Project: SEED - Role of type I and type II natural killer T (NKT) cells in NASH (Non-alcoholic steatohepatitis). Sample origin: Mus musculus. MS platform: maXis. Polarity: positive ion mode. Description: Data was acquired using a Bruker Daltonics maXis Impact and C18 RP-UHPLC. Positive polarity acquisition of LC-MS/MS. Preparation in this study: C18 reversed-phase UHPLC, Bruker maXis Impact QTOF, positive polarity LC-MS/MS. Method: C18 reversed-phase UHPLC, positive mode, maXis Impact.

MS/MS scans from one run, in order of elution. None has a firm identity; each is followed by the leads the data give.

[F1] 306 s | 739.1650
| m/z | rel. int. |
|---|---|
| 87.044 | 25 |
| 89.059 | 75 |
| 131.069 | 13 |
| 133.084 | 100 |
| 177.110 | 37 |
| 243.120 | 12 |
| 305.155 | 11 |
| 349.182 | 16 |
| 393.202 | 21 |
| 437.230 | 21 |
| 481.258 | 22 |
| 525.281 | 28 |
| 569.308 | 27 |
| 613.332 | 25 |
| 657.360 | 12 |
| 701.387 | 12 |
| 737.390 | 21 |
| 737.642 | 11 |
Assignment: Small ions: 89.059 C4H9O2+, 87.044 C4H7O2+. Often a marker: 89.059 (polyethylene glycol unit); isomers are possible. Candidate ion formulas, none certain: C39H31O15+ (63% of fragment height).

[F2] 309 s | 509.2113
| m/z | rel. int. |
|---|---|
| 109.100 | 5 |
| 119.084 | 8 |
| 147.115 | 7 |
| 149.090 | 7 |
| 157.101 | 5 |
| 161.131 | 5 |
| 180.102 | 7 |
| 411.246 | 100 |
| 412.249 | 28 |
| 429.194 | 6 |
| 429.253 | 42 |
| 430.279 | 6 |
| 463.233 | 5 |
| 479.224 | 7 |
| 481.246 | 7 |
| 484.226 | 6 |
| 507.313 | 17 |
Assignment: Composition C24H38NaO8S+; not identified further. A better scan would help confirm this. Much of the strong signal is not assigned to this ion.

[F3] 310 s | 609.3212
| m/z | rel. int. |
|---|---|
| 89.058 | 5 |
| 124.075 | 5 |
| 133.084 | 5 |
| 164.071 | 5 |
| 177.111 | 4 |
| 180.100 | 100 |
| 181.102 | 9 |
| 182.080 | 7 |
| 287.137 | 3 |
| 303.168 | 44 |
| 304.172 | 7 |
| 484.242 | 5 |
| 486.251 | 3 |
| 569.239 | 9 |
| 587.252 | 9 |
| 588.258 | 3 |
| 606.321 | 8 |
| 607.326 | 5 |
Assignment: Likely formula C33H44N4O7 ([M+H]+, ion C33H45N4O7+). Class: Tetrapyrroles and derivatives.
Peak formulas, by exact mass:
  484.242 = C26H34N3O6+
  164.071 = C9H10NO2+
  124.075 = C7H10NO+
Possible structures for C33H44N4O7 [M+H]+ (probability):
  CCC1=C(C)C(Cc2[nH]c(Cc3[nH]c(CC4NC(=O)C(C)=C4CCO)c(C)c3CCC(=O)O)c(CCC(=O)O)c2C)NC1=O (0.30)
  CC=C1C(=O)NC(Cc2[nH]c(Cc3[nH]c(=CC4NC(=O)C(C)C4CC)c(=CO)c3CCC(=O)O)c(CCC(=O)O)c2C)C1C (0.04)
  CCC1C(=O)NC(Cc2[nH]c(Cc3[nH]c(C=C4NC(=O)C(C)C4CC)c(C)c3CCC(=O)O)c(CCC(=O)O)c2C)C1=CO (0.04)
  something else (0.62)

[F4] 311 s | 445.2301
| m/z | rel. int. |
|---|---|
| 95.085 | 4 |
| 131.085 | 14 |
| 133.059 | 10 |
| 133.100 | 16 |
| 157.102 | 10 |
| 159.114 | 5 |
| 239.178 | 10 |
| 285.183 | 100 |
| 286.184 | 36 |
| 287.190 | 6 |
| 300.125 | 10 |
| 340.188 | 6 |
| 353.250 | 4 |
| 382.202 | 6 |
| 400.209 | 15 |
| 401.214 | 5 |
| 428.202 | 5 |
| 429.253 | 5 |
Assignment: Likely formula C24H32N2O6 ([M+H]+, ion C24H33N2O6+).
Peak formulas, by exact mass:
  428.202 = C24H30NO6+
  400.209 = C23H30NO5+
  382.202 = C23H28NO4+
  300.125 = C17H18NO4+
  159.114 = C7H15N2O2+
  157.102 = C12H13+
  133.100 = C10H13+
  131.085 = C10H11+
  95.085 = C7H11+

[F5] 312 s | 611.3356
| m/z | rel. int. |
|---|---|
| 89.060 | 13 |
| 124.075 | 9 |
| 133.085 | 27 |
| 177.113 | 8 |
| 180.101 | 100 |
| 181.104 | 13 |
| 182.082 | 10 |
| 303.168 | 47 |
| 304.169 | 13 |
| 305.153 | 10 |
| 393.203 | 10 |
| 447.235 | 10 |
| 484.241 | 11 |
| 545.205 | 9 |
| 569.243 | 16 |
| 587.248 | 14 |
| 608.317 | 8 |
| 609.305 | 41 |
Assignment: Likely formula C33H44N4O7 ([M+H]+, ion C33H45N4O7+). Class: Tetrapyrroles and derivatives. The selected precursor is its M+2 isotope peak.

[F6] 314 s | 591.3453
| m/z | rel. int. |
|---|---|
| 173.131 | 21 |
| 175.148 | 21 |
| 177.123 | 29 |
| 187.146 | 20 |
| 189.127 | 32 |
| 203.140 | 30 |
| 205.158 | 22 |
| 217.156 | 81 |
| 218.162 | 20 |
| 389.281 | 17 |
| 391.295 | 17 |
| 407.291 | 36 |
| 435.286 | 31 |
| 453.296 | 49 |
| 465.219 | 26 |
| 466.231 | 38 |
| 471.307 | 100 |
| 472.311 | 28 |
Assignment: Candidate ion formulas, none certain: C28H51N2O11+ (96% of fragment height).

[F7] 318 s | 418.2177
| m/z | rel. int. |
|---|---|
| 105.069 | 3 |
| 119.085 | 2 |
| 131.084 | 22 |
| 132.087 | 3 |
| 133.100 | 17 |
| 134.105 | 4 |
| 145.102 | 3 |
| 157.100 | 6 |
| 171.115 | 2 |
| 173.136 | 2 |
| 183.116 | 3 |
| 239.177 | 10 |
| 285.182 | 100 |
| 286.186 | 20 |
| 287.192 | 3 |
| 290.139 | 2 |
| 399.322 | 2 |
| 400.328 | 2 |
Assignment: Ion formula probably C23H32NO6+.
Peak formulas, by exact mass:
  285.182 = C19H25O2+
  239.177 = C18H23+
  157.100 = C12H13+
  133.100 = C10H13+
  131.084 = C10H11+

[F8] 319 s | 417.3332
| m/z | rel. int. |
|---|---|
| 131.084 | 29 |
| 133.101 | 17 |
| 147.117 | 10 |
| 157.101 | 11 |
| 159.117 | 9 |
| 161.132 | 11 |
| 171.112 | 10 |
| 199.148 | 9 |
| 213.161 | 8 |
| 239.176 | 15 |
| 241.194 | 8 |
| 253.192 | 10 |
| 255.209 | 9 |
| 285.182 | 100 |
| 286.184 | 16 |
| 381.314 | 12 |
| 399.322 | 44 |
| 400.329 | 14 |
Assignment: Losses from the precursor: H2O to 399.322, 2 H2O to 381.314.

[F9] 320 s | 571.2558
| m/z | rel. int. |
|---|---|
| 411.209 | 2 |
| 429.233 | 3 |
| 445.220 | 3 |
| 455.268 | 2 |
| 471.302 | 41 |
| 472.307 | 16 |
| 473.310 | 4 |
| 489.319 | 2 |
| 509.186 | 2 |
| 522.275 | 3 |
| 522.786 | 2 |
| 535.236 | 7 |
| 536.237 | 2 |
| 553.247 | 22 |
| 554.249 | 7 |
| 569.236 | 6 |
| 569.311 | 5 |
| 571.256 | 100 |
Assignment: Losses from the precursor: H2O to 553.247, 2 H2O to 535.236.

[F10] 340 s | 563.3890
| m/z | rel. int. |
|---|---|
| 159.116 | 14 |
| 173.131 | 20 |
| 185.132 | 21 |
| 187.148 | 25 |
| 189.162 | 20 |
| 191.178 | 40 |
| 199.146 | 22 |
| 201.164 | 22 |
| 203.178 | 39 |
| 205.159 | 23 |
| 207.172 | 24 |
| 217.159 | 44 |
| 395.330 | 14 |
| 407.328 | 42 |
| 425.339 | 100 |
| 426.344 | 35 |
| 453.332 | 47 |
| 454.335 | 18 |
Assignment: Likely formula C33H54O7 ([M+H]+, ion C33H55O7+).
Peak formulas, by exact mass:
  453.332 = C30H45O3+
  425.339 = C29H45O2+
  395.330 = C28H43O+
  217.159 = C15H21O+
  207.172 = C14H23O+
  205.159 = C14H21O+
  203.178 = C15H23+
  201.164 = C15H21+
  199.146 = C15H19+
  191.178 = C14H23+
  189.162 = C14H21+
  187.148 = C14H19+
  185.132 = C14H17+
  173.131 = C13H17+
  159.116 = C12H15+

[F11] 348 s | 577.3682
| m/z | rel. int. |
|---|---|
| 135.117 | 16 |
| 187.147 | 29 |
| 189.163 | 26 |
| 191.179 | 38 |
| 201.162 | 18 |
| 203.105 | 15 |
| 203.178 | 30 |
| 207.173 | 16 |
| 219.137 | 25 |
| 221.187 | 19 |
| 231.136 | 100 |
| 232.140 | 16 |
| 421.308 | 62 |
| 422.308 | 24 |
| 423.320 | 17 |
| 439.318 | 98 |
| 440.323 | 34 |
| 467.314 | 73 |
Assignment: Likely formula C33H52O8 ([M+H]+, ion C33H53O8+). Class: Prenol lipids. A better scan would help confirm this.
Peak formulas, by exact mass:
  467.314 = C30H43O4+
  439.318 = C29H43O3+
  231.136 = C15H19O2+
  219.137 = C14H19O2+
  207.173 = C14H23O+
  203.178 = C15H23+
  203.105 = C13H15O2+
  201.162 = C15H21+
  191.179 = C14H23+
  189.163 = C14H21+
  187.147 = C14H19+
  135.117 = C10H15+

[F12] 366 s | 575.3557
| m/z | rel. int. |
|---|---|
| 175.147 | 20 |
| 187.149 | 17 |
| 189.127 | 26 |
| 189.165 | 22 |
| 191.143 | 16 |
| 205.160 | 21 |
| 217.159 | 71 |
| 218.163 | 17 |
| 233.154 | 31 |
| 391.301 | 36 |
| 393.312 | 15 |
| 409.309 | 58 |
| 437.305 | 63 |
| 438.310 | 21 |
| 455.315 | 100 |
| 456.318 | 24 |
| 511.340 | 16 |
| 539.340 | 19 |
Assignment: Likely formula C33H50O8 ([M+H]+, ion C33H51O8+).
Peak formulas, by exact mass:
  539.340 = C33H47O6+
  511.340 = C32H47O5+
  455.315 = C29H43O4+
  437.305 = C29H41O3+
  409.309 = C28H41O2+
  393.312 = C28H41O+
  233.154 = C15H21O2+
  217.159 = C15H21O+
  205.160 = C14H21O+
  191.143 = C13H19O+
  189.165 = C14H21+
  189.127 = C13H17O+
  187.149 = C14H19+
  175.147 = C13H19+

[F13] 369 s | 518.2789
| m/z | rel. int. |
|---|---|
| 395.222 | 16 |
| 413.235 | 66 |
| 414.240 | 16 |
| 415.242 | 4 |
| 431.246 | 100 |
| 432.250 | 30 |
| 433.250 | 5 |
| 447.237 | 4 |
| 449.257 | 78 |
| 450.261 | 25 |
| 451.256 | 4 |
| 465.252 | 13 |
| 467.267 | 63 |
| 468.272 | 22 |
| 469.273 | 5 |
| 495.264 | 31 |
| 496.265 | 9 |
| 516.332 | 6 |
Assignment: Candidate ion formulas, none certain: C25H44NO8S+ (87% of fragment height).

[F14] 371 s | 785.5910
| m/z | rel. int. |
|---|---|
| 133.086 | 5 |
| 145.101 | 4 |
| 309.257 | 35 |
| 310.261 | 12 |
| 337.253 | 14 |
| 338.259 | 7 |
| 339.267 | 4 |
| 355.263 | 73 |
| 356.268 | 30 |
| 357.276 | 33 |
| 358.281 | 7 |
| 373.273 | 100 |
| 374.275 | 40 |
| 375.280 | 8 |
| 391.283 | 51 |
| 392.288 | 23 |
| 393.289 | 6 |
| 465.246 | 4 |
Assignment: Ion formula probably C48H81O8+.
Peak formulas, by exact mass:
  465.246 = C25H37O8+
  391.283 = C24H39O4+
  373.273 = C24H37O3+
  357.276 = C24H37O2+
  355.263 = C24H35O2+
  339.267 = C24H35O+
  337.253 = C24H33O+
  309.257 = C23H33+

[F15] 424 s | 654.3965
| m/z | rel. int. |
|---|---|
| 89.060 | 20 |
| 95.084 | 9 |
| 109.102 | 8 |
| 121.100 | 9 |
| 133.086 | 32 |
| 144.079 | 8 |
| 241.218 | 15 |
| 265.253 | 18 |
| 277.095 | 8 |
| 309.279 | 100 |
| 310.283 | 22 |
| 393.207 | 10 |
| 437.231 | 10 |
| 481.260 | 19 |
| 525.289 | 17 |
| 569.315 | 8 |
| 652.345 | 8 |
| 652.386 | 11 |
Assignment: Small ions: 109.102 C8H13+, 89.060 C4H9O2+. Often a marker: 89.060 (polyethylene glycol unit); isomers are possible. Candidate ion formulas, none certain: C38H56NO8+ (87% of fragment height).

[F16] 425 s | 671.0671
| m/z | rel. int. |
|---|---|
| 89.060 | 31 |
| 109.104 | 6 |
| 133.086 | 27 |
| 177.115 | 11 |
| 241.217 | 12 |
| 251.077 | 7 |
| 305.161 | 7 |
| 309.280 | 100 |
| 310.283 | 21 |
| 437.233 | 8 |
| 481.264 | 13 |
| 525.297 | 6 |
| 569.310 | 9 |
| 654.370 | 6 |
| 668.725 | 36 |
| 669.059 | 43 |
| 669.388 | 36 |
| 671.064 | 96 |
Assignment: Small ions: 89.060 C4H9O2+. Often a marker: 89.060 (polyethylene glycol unit); isomers are possible.

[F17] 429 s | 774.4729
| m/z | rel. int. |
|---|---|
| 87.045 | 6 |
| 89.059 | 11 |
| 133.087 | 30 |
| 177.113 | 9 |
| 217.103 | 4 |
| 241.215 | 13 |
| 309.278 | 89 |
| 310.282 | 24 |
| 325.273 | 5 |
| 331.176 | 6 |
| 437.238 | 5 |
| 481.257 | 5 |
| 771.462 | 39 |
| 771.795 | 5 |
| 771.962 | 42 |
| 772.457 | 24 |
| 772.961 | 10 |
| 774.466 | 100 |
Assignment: Small ions: 89.059 C4H9O2+, 87.045 C4H7O2+.

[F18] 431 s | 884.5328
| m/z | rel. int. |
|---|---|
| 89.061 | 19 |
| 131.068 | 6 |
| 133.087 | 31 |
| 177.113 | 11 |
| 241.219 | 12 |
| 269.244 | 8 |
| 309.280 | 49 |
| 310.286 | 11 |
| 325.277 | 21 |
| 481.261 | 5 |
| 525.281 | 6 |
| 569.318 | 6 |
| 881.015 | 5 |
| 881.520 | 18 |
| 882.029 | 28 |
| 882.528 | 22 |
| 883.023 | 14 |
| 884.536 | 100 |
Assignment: Small ions: 89.061 C4H9O2+. Often a marker: 89.061 (polyethylene glycol unit); isomers are possible.

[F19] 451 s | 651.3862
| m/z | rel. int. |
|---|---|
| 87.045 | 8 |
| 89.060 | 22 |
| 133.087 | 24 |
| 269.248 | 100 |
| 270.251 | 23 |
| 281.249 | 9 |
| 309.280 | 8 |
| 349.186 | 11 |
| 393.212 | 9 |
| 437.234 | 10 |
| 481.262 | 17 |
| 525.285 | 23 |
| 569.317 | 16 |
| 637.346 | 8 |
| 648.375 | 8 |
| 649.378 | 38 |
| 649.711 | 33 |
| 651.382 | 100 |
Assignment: Small ions: 89.060 C4H9O2+, 87.045 C4H7O2+. Often a marker: 89.060 (polyethylene glycol unit); isomers are possible.

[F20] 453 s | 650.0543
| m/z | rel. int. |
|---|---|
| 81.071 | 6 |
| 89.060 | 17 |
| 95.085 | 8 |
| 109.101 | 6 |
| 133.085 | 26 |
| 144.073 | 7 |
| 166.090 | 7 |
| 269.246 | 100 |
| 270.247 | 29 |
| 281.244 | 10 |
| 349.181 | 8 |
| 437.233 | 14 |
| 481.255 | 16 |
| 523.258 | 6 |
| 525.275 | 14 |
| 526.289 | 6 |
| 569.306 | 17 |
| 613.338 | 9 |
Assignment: Small ions: 89.060 C4H9O2+, 81.071 C6H9+. Often a marker: 89.060 (polyethylene glycol unit); isomers are possible.

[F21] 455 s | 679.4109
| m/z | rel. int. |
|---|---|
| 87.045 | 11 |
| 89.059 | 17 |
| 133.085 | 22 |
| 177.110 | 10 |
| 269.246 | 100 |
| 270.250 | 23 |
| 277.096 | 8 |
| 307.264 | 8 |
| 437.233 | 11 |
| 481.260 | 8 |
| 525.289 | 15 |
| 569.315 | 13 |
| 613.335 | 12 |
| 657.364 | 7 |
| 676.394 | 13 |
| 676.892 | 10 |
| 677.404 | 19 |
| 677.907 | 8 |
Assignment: Small ions: 89.059 C4H9O2+, 87.045 C4H7O2+. Often a marker: 89.059 (polyethylene glycol unit); isomers are possible.

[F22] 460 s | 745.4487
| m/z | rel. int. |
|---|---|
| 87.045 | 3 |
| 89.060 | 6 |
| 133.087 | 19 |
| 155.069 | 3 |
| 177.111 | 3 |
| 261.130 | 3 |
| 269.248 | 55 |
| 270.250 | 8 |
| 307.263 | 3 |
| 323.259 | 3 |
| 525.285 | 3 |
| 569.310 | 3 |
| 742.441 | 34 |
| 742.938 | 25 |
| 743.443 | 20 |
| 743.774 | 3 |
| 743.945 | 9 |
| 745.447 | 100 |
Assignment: Small ions: 89.060 C4H9O2+, 87.045 C4H7O2+.

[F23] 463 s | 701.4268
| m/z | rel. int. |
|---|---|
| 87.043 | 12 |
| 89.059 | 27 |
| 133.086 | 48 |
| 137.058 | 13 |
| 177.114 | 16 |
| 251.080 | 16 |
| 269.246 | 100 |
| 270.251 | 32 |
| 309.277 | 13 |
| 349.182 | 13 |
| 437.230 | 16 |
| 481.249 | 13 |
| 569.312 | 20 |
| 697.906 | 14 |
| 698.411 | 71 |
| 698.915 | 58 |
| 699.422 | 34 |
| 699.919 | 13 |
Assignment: Small ions: 89.059 C4H9O2+, 87.043 C4H7O2+. Often a marker: 89.059 (polyethylene glycol unit); isomers are possible.

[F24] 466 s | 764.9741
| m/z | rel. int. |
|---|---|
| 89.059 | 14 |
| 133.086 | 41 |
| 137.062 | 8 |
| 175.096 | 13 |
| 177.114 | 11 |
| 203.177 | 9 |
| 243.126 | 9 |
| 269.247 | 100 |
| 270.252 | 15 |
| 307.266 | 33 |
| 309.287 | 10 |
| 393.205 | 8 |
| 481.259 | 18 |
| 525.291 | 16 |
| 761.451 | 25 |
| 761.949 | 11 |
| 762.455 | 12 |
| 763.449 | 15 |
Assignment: Small ions: 89.059 C4H9O2+.

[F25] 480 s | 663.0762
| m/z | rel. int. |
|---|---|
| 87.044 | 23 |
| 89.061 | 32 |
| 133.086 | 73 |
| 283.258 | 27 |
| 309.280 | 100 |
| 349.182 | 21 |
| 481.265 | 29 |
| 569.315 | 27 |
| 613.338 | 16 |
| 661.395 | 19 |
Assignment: Small ions: 89.061 C4H9O2+, 87.044 C4H7O2+. Often a marker: 89.061 (polyethylene glycol unit); isomers are possible.

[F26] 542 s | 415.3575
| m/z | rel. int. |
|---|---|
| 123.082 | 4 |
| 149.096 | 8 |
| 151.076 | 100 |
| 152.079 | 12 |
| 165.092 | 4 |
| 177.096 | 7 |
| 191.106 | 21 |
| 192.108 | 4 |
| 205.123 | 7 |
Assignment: Likely formula C28H46O2 ([M+H]+, ion C28H47O2+). Class: Prenol lipids.
Peak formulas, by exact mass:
  205.123 = C13H17O2+
  191.106 = C12H15O2+
  151.076 = C9H11O2+
  149.096 = C10H13O+
  123.082 = C8H11O+
Possible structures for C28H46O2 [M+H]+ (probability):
  CC(C)=CCCC(C)CCCC(C)CCCC1(C)CCc2cc(O)c(C)c(C)c2O1 (0.28)
  CC(C)=CCCC(C)CCCC(C)CCCC1(C)CCc2c(C)c(O)cc(C)c2O1 (0.13)
  something else (0.59)
